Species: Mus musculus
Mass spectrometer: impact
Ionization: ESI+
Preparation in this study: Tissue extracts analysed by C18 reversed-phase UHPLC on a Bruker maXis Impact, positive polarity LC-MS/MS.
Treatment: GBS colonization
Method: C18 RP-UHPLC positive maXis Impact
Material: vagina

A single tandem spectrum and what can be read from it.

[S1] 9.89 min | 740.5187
120.9660 35
146.9816 100
164.0090 90
184.0737 83
577.5170 52 C37H69O4+
599.4985 60
603.5333 67 C39H71O4+
683.4636 50 C38H68O8P+ loss of C3H7N
697.4769 35 C39H70O8P+ loss of C2H5N
740.5205 64 C41H75NO8P+ precursor
Call: Best ion formula, uncertain: C41H75NO8P+. Class: Glycerophospholipids.
